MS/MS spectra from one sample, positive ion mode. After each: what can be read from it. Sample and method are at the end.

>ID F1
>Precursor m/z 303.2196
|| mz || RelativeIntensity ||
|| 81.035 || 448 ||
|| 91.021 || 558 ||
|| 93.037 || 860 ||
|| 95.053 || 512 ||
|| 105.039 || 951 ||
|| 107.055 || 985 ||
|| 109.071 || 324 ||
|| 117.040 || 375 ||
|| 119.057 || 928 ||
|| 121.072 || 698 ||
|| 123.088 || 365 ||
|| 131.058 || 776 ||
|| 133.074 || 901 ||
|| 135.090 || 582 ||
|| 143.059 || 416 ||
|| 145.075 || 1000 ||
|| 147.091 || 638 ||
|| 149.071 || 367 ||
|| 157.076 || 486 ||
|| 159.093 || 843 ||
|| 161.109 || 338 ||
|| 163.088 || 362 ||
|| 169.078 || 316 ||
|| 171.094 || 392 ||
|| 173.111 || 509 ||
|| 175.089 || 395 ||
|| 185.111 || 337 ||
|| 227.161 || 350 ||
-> By mass alone: 157.076 C10H9N2+. No formula scored well. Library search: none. Elutes at 5.5 min.

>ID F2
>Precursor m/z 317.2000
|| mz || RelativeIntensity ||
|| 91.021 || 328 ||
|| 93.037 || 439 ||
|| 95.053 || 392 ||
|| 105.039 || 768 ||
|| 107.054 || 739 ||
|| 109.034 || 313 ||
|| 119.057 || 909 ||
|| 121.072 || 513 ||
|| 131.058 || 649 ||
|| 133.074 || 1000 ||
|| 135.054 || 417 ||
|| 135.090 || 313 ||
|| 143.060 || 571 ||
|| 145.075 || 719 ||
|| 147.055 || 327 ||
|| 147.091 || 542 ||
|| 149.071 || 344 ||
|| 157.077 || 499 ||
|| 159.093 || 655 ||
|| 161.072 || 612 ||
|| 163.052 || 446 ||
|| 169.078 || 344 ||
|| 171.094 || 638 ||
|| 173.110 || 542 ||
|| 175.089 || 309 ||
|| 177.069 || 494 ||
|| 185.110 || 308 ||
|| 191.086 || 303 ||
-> No formula scored well. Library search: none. Elutes at 5.5 min.

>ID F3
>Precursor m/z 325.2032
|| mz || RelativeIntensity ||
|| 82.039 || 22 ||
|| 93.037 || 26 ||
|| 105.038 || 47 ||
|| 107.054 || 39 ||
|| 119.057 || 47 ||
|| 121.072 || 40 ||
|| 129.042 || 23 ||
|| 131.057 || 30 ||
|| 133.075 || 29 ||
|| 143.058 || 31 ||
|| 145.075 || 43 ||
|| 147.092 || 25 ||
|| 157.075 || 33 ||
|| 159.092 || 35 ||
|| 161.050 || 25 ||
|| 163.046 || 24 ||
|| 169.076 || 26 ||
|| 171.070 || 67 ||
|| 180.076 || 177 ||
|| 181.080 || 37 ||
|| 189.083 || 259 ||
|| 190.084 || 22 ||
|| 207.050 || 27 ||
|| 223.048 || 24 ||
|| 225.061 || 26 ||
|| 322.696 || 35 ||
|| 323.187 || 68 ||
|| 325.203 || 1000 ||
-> No formula scored well. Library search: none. Elutes at 5.6 min.

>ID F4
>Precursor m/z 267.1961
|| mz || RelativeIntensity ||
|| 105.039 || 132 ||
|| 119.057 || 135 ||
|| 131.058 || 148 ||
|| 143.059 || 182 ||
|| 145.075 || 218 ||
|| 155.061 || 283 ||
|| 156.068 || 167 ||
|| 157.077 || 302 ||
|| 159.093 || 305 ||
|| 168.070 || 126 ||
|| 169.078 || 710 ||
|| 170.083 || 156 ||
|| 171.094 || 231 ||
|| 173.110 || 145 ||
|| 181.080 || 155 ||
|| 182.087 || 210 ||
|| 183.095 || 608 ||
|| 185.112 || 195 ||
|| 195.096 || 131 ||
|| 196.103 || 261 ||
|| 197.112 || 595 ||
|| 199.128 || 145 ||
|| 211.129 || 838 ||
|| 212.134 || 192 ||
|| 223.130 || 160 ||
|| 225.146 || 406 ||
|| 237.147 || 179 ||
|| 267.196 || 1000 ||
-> No formula scored well. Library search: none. Elutes at 5.6 min.

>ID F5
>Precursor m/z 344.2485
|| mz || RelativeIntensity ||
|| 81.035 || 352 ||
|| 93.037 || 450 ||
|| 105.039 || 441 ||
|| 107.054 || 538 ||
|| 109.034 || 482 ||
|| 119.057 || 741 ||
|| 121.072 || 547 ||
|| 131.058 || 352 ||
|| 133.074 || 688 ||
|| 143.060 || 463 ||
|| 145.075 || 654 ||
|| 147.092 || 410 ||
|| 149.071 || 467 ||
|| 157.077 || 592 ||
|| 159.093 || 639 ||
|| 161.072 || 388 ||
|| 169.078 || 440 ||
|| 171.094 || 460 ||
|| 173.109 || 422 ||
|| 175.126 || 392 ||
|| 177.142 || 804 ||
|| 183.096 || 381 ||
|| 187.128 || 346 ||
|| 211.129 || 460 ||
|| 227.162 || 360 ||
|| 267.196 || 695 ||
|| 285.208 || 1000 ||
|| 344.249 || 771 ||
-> By mass alone: 143.060 C9H7N2+. No formula scored well. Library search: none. Elutes at 5.7 min.

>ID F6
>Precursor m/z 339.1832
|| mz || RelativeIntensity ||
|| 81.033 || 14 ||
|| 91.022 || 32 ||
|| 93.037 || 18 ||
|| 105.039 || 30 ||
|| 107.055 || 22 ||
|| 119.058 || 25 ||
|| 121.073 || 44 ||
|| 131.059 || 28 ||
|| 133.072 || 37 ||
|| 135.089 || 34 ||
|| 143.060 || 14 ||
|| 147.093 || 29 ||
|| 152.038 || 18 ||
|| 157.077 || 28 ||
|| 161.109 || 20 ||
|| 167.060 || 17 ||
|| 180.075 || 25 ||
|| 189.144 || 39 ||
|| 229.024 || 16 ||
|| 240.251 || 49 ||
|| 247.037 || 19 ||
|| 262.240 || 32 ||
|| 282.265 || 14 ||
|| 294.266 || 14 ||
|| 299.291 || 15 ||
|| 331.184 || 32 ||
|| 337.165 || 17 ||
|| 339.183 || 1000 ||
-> By mass alone: 143.060 C9H7N2+, 81.033 C5H5O+. No formula scored well. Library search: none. Elutes at 5.7 min.

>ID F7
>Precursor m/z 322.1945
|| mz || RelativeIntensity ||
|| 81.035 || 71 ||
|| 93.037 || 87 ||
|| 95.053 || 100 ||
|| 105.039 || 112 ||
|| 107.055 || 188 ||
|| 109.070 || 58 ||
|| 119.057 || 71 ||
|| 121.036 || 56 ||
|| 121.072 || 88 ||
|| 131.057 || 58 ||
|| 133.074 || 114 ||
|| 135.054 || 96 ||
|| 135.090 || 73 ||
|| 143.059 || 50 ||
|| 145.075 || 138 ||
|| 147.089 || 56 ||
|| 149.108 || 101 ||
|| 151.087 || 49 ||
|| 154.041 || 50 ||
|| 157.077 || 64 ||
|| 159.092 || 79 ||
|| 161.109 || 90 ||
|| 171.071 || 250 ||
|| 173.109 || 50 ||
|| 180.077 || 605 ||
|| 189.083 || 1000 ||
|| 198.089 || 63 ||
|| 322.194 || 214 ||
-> By mass alone: 149.108 C9H13N2+. No formula scored well. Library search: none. Elutes at 5.7 min.

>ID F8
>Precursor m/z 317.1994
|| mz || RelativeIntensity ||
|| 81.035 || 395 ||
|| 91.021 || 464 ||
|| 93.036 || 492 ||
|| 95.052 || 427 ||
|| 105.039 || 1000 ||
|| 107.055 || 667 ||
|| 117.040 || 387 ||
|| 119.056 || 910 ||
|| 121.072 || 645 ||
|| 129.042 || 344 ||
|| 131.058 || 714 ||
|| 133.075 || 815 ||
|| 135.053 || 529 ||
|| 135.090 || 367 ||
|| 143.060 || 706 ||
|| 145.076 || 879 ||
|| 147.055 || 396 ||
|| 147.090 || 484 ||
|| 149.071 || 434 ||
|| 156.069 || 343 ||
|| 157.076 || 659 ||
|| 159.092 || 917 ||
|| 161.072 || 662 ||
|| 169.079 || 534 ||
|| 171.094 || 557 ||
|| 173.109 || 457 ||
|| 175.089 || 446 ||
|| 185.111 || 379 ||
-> By mass alone: 157.076 C10H9N2+, 145.076 C9H9N2+, 143.060 C9H7N2+. No formula scored well. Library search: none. Elutes at 5.7 min.

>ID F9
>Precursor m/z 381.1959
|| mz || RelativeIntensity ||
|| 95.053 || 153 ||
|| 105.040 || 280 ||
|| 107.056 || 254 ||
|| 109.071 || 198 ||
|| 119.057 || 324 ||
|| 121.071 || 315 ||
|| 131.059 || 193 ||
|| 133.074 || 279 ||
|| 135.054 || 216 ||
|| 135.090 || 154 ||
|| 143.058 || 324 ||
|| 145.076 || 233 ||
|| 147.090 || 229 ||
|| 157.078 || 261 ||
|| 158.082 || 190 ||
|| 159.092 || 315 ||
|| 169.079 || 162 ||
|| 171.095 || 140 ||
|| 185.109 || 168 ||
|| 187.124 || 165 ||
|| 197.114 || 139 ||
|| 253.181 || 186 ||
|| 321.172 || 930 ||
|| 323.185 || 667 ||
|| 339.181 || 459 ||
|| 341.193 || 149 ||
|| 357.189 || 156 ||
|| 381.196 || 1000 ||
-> By mass alone: 145.076 C9H9N2+. No formula scored well. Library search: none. Elutes at 5.7 min.

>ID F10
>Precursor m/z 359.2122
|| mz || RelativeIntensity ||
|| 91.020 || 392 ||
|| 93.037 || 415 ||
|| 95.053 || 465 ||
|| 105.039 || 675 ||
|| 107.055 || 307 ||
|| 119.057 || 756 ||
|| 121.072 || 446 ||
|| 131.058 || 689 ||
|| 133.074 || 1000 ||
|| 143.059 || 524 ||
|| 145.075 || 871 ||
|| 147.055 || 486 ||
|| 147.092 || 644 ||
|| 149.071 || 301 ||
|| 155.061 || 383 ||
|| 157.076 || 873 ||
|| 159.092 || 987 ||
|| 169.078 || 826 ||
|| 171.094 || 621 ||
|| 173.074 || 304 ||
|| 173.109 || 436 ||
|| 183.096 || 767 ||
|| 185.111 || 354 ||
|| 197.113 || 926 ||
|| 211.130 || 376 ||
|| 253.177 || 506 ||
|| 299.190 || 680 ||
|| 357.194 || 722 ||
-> Mass differences fit C2H4O2 to 299.190. By mass alone: 157.076 C10H9N2+. No formula scored well. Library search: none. Elutes at 5.8 min.

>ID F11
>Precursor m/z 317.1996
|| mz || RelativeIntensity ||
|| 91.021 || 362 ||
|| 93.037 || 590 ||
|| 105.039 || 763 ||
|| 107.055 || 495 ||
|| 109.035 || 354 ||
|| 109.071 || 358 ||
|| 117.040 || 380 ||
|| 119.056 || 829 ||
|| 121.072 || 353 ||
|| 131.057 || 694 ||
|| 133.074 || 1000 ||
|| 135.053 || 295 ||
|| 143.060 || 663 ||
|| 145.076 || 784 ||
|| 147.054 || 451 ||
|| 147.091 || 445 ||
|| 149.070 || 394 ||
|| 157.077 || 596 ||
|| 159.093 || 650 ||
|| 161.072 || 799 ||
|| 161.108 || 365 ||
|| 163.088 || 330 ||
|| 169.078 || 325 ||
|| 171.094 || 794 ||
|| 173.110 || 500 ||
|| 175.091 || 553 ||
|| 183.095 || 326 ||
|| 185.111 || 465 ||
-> By mass alone: 145.076 C9H9N2+. No formula scored well. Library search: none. Elutes at 5.8 min.

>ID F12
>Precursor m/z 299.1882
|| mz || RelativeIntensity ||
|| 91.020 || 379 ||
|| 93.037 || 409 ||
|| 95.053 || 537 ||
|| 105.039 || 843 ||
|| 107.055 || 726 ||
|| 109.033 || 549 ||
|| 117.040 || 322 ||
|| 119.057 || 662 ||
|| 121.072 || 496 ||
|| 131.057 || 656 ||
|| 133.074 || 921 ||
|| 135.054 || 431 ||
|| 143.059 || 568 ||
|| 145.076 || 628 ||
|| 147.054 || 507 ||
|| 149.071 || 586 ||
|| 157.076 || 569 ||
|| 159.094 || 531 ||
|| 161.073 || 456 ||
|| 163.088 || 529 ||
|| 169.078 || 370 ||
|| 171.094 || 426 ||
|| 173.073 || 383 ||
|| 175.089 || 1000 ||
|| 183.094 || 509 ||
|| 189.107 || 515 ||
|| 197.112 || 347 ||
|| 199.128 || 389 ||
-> By mass alone: 157.076 C10H9N2+, 145.076 C9H9N2+. No formula scored well. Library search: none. Elutes at 5.8 min.

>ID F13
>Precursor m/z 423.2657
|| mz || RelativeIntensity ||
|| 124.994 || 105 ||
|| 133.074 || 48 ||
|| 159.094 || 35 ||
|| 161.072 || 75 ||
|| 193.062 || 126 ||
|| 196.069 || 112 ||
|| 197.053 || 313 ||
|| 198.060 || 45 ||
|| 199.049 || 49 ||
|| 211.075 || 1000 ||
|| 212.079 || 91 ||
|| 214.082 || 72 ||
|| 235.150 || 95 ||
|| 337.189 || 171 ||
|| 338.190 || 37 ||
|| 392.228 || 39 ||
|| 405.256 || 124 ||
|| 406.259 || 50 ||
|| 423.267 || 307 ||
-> Likely formula C26H34N2O3 ([M+H]+, ion C26H35N2O3+). A better scan would help confirm this. Elutes at 5.9 min.
Assigned peaks: 423.267 precursor; 211.075 C14H11O2+; 199.049 C11H7N2O2+

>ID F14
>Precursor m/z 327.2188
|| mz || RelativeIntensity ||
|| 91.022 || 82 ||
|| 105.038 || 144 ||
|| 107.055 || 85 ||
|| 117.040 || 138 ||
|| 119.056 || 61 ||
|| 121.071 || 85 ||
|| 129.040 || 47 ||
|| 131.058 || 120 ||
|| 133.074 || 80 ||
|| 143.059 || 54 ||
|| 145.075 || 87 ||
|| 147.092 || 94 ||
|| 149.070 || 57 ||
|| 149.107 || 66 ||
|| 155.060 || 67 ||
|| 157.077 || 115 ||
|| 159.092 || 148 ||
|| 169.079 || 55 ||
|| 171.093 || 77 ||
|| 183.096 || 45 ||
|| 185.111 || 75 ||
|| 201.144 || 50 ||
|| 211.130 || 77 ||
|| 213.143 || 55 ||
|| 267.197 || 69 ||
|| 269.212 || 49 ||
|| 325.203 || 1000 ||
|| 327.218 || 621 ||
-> By mass alone: 149.107 C9H13N2+. No formula scored well. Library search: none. Elutes at 5.9 min.

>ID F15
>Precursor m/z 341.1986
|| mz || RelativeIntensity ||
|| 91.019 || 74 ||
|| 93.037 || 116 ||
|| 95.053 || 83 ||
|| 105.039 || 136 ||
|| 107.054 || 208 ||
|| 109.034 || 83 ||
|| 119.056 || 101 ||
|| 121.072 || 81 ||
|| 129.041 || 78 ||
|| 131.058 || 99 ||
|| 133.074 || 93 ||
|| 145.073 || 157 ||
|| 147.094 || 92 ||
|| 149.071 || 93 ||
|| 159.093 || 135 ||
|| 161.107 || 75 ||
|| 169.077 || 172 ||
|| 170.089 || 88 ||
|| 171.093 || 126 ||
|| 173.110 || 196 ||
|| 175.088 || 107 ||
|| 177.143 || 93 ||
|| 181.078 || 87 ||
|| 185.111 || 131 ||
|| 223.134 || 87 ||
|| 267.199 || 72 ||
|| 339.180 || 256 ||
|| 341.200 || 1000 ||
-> By mass alone: 169.077 C11H9N2+, 161.107 C10H13N2+. No formula scored well. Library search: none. Elutes at 5.9 min.

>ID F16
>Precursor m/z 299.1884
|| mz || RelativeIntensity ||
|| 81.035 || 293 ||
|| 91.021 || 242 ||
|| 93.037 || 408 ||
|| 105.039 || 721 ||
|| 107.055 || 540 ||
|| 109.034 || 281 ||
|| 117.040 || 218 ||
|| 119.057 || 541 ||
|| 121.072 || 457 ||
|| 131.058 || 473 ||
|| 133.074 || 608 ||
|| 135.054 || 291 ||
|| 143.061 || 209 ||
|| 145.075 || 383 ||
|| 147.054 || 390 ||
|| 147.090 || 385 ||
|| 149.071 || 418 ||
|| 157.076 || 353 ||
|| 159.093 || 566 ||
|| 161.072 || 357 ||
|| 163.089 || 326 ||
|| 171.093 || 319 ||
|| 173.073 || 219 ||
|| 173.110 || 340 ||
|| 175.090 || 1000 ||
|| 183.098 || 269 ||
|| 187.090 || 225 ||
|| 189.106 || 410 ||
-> By mass alone: 157.076 C10H9N2+, 143.061 C9H7N2+. No formula scored well. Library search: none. Elutes at 6.0 min.

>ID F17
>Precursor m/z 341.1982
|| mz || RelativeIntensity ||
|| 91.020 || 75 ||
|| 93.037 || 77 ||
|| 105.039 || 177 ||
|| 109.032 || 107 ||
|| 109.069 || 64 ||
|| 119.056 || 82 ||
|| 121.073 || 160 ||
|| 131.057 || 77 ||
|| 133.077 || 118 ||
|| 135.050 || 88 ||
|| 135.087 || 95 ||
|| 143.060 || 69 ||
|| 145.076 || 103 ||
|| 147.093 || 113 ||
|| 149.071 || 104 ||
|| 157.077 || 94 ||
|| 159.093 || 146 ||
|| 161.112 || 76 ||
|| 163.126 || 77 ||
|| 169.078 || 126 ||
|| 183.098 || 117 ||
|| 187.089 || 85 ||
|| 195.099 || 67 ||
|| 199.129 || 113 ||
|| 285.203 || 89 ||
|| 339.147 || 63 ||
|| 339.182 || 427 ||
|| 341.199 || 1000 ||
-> By mass alone: 145.076 C9H9N2+, 143.060 C9H7N2+. No formula scored well. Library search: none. Elutes at 6.0 min.

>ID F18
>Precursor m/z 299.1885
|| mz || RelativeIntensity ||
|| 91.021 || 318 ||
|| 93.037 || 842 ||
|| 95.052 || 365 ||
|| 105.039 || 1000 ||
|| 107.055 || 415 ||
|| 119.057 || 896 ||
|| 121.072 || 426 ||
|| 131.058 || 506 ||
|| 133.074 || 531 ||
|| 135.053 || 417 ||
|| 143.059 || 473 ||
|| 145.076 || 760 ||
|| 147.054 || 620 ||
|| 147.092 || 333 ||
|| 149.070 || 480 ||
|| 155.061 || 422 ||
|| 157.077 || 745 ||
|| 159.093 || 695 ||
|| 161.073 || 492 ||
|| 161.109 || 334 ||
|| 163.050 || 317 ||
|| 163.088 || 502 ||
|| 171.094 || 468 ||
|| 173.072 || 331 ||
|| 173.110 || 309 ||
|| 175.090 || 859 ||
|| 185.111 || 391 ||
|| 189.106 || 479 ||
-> No formula scored well. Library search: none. Elutes at 6.0 min.

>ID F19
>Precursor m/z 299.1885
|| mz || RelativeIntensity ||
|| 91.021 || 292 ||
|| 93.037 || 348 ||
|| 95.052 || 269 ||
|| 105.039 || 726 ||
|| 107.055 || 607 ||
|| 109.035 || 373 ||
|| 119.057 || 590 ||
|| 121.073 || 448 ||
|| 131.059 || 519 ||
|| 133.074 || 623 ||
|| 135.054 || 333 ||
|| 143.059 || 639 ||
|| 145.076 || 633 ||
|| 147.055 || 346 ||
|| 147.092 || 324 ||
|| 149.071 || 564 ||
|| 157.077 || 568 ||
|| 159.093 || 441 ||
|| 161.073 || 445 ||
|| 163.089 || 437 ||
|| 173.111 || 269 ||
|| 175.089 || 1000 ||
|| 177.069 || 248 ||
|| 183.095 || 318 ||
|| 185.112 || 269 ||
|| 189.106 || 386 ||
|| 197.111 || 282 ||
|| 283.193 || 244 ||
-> No formula scored well. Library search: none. Elutes at 6.0 min.

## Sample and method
Source: Sarcophyton trocheliophorum
Acquired on: maXis
Preparation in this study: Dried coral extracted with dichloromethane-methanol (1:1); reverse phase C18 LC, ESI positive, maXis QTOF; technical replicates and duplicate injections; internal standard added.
Run details: extract: dichloromethane-methanol (1:1); material: soft coral crude extract; latitude and longitude as deposited: 7.27 N, 134.53 E; setting: Short Drop-Off; method: C18 reverse phase, ESI positive, maXis
Dataset: Sarcophyton coral samples from Palau
Accession: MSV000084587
